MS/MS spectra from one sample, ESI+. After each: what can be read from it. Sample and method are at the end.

{"title": 1, "prec_mz": 130.0863, "msms": {"83.0491": [9, "C5H7O+ (loss of CH5NO)"], "84.0455": [7, "C4H6NO+ (loss of C2H6O)"], "84.0819": [6, "C5H10N+ (loss of CH2O2)"], "86.0961": [8, "C5H12N+ (loss of CO2)"], "92.0123": 8, "113.0262": 9, "130.0859": [100, "C6H12NO2+ (precursor)"]}}
Interpretation: C6H12NO2+; most likely C6H11NO2 as [M+H]+. No structure assigned. RT 0.3 min.

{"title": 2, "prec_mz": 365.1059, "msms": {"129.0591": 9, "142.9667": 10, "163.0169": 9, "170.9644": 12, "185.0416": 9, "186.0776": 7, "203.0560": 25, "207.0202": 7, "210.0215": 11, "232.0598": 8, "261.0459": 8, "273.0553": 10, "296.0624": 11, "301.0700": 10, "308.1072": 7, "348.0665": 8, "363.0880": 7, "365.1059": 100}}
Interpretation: Composition C12H22NaO11+; not identified further. A better scan would help confirm this. RT 0.3 min.

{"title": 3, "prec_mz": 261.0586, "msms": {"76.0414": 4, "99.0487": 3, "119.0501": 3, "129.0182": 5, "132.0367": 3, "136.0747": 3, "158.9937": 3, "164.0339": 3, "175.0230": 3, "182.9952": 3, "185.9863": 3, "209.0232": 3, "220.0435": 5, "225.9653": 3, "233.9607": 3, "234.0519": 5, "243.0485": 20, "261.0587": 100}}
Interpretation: Ion formula probably C8H14NaO8+. A better scan would help confirm this. RT 0.3 min.

{"title": 4, "prec_mz": 268.1051, "msms": {"85.0260": 4, "97.0301": 5, "136.0386": [4, "C7H6NO2+"], "136.0616": [100, "C5H6N5+"], "136.9526": 4, "137.0667": 10, "145.0509": [5, "C7H5N4+"], "157.1033": 3, "159.1148": 3, "164.9592": 3, "198.9561": 3, "211.0144": 5, "230.9910": 4, "240.0804": 3, "249.1014": 4, "253.1567": 3, "253.9685": 3, "268.1046": [56, "C10H14N5O4+ (precursor)"]}}
Interpretation: C10H14N5O4+; most likely C10H13N5O4 as [M+H]+. No structure assigned. Likely class: Purine nucleosides. RT 0.5 min.
Candidates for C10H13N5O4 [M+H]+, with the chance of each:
0.24 Adenosine, Nc1ncnc2c1ncn2C1OC(CO)C(O)C1O
0.76 something else

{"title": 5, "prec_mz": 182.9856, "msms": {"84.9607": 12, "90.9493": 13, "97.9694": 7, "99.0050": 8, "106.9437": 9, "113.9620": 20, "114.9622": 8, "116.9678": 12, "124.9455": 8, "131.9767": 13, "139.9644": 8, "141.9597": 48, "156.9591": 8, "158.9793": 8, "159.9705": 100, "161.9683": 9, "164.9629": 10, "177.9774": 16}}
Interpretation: Likely inorganic or metal-containing ion. RT 0.9 min.

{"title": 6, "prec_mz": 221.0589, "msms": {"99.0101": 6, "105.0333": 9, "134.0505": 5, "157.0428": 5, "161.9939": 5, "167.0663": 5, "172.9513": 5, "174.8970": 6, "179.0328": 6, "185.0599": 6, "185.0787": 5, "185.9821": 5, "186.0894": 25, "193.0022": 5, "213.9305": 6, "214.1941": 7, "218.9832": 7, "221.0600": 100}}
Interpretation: Composition C10H10ClN4+; not identified further. A better scan would help confirm this. RT 1.3 min.

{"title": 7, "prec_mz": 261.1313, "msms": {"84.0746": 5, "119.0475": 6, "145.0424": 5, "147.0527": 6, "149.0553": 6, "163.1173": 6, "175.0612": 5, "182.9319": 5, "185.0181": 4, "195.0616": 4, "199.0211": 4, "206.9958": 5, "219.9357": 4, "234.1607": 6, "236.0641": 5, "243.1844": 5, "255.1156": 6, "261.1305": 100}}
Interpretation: Composition C10H22NaO6+; not identified further. Another ion of the same compound would help confirm this. RT 1.4 min.

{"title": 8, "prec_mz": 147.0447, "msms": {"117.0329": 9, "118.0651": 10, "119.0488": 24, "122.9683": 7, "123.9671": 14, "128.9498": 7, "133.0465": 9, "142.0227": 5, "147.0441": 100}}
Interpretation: Ion formula probably C9H7O2+. RT 1.4 min.

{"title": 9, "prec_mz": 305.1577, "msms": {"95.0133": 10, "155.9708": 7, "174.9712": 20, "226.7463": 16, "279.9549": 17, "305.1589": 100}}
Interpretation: Ion formula probably C12H26NaO7+. Another ion of the same compound would help confirm this. RT 1.5 min.

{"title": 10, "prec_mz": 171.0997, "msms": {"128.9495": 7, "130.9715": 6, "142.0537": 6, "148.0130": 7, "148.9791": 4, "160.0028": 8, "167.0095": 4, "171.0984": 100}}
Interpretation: Composition C7H16NaO3+; not identified further. Another ion of the same compound would help confirm this. RT 1.6 min.

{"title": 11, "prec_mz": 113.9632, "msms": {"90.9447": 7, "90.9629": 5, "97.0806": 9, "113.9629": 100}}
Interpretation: Reads as iron adduct ion (FeC2H4NO+). A better scan would help confirm this. RT 1.7 min.

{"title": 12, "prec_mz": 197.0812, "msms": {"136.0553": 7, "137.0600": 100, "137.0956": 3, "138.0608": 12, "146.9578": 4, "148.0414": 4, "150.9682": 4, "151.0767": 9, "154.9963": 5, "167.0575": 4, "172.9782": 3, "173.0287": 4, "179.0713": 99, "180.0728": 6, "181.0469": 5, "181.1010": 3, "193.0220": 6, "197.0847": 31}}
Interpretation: Composition C10H13O4+; not identified further. A better scan would help confirm this. RT 2.0 min.

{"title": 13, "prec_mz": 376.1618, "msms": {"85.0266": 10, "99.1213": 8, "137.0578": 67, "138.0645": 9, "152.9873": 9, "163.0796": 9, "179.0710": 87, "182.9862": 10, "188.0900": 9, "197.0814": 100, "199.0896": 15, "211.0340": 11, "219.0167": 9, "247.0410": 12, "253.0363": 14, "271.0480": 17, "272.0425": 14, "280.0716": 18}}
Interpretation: C16H26NO9+; most likely C16H22O9 as [M+NH4]+. No structure assigned. RT 2.0 min.

{"title": 14, "prec_mz": 145.1222, "msms": {"98.9721": 5, "103.0461": 2, "109.0575": 5, "109.1003": [54, "C8H13+ (loss of 2 H2O)"], "110.1045": 8, "121.9669": 10, "122.0222": 3, "123.9646": 3, "127.1119": [100, "C8H15O+ (loss of H2O)"], "128.1142": 5, "131.9561": 4, "145.1212": [21, "C8H17O2+ (precursor)"]}}
Interpretation: C8H17O2+; most likely C8H16O2 as [M+H]+. No structure assigned. A better scan would help confirm this. RT 2.0 min.

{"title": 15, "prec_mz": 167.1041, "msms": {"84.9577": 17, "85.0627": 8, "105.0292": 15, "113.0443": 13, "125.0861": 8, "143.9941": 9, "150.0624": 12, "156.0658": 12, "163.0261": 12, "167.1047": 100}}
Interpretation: Ion formula probably C6H11N6+. RT 2.0 min.

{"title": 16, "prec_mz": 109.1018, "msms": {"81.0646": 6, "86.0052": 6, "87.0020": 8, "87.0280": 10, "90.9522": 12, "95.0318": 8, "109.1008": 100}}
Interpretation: Ion formula probably C8H13+. A better scan would help confirm this. RT 2.2 min.

{"title": 17, "prec_mz": 565.1550, "msms": {"271.0682": 8, "283.0597": [21, "C16H11O5+"], "284.0672": 15, "295.0643": [10, "C10H15O10+"], "297.0783": [7, "C10H17O10+"], "313.0705": [100, "C17H13O6+"], "314.0750": 18, "327.1015": 8, "333.0763": 9, "337.0742": [13, "C12H17O11+"], "351.0874": [7, "C20H15O6+"], "367.0774": [18, "C20H15O7+"], "379.0799": 8, "397.0915": [30, "C21H17O8+"], "415.1043": 35, "433.1141": [43, "C21H21O10+"], "435.1244": [8, "C21H23O10+"], "565.1561": [64, "C26H29O14+ (precursor)"]}}
Interpretation: [M+H]+ of C26H28O14; a weak lead is O=c1cc(-c2ccc(O)cc2)oc2c(C3OC(CO)C(O)C(O)C3OC3OC(CO)C(O)C3O)c(O)cc(O)c12 or something close to it. RT 2.3 min.
Candidates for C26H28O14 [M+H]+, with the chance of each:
0.10 Isovitexin 2''-O-arabinoside, O=c1cc(-c2ccc(O)cc2)oc2cc(O)c(C3OC(CO)C(O)C(O)C3OC3OCC(O)C(O)C3O)c(O)c12
0.06 O=c1cc(-c2ccc(O)cc2)oc2c(C3OC(CO)C(O)C(O)C3OC3OCC(O)C(O)C3O)c(O)cc(O)c12
0.04 O=c1cc(-c2ccc(O)cc2)oc2c(C3OC(CO)C(O)C(O)C3OC3OC(CO)C(O)C3O)c(O)cc(O)c12
0.80 something else

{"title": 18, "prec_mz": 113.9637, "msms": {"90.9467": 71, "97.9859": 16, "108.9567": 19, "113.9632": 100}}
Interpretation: Reads as iron adduct ion (FeC2H4NO+). A better scan would help confirm this. RT 2.4 min.

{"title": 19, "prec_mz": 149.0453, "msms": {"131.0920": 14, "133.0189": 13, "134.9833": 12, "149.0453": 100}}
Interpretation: Ion formula probably C6H13S2+. RT 2.4 min.

{"title": 20, "prec_mz": 419.1916, "msms": {"85.0292": [19, "C4H5O2+"], "97.0280": [16, "C5H5O2+"], "105.0176": [28, "C3H5O4+"], "109.0274": [9, "C6H5O2+"], "109.1012": [16, "C8H13+"], "117.0158": 7, "127.0386": [23, "C6H7O3+"], "135.1166": [38, "C10H15+"], "145.0484": [35, "C6H9O4+"], "153.1279": [100, "C10H17O+"], "154.1331": 13, "231.0500": [20, "C9H11O7+"], "232.0506": 13, "249.0594": [20, "C9H13O8+"], "291.0842": 8, "383.1721": [20, "C19H27O8+ (loss of 2 H2O)"], "384.1828": 10, "401.1822": [8, "C19H29O9+ (loss of H2O)"]}}
Interpretation: C19H31O10+; most likely C19H30O10 as [M+H]+. No structure assigned. RT 2.6 min.
Candidates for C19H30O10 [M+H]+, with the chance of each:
0.27 CC(C)C1=CC(OC2OC(COC(=O)CC(=O)O)C(O)C(O)C2O)C(C)(O)CC1
0.05 CC(C)C1=C(OC2OC(COC(=O)CC(=O)O)C(O)C(O)C2O)CC(C)(O)CC1
0.68 something else

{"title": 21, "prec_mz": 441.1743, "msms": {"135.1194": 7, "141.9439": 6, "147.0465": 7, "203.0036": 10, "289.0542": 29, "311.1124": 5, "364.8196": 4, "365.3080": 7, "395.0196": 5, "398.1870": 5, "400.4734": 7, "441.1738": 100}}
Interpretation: Ion formula probably C19H30NaO10+. A better scan would help confirm this. RT 2.6 min.

{"title": 22, "prec_mz": 579.1703, "msms": {"271.0199": 4, "271.0606": [100, "C15H11O5+"], "272.0620": 13, "273.0625": 3, "417.1214": 4, "433.0473": 3, "433.1132": [86, "C21H21O10+"], "434.1184": 15, "569.6160": 2, "579.1680": [26, "C27H31O14+ (precursor)"]}}
Interpretation: [M+H]+ of C27H30O14; a weak lead is Isorhoifolin, CC1OC(OCC2OC(Oc3cc(O)c4c(=O)cc(-c5ccc(O)cc5)oc4c3)C(O)C(O)C2O)C(O)C(O)C1O or something close to it. RT 2.7 min.
Candidates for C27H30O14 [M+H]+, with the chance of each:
0.67 Isorhoifolin, CC1OC(OCC2OC(Oc3cc(O)c4c(=O)cc(-c5ccc(O)cc5)oc4c3)C(O)C(O)C2O)C(O)C(O)C1O
0.33 something else

{"title": 23, "prec_mz": 375.0691, "msms": {"119.0465": [7, "C6H8NaO+"], "147.0459": 50, "149.0508": 20, "156.8840": 7, "169.0259": [22, "C9H6NaO2+"], "170.9907": 7, "184.0299": 7, "187.0363": [12, "C9H8NaO3+"], "188.9675": 7, "189.0066": 6, "229.0341": [96, "C9H9O7+"], "230.0377": 12, "231.0383": 5, "231.2457": 8, "312.8346": 6, "354.0769": 6, "368.3600": 8, "375.0689": [100, "C16H16NaO9+ (precursor)"]}}
Interpretation: Ion formula probably C16H16NaO9+. A better scan would help confirm this. RT 2.9 min.
Candidates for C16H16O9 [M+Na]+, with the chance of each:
0.21 COC(=O)CC(C(=O)O)C(OC(=O)C=Cc1ccc(O)cc1)C(=O)O
0.79 something else

{"title": 24, "prec_mz": 727.1500, "msms": {"81.0637": 5, "119.0518": 7, "147.0428": [26, "C9H7O2+"], "148.0525": 8, "165.0543": [5, "C9H9O3+"], "169.0275": 7, "211.0181": 5, "229.0327": 63, "230.0327": 6, "239.0299": [5, "C12H8NaO4+"], "286.8418": 6, "295.0885": 12, "315.0212": 5, "361.1420": 5, "375.0706": 100, "376.0789": 35, "434.0310": 5, "434.0652": 7}}
Interpretation: Ion formula probably C32H32NaO18+. RT 2.9 min.

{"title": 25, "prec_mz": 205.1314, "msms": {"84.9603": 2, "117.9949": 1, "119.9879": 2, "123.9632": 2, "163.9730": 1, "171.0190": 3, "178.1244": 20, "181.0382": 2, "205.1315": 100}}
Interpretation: Composition C10H18N2NaO+; not identified further. A better scan would help confirm this. RT 2.9 min.

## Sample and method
Sample origin: Citrus medica
Mass spectrometer: maXis 4G
Study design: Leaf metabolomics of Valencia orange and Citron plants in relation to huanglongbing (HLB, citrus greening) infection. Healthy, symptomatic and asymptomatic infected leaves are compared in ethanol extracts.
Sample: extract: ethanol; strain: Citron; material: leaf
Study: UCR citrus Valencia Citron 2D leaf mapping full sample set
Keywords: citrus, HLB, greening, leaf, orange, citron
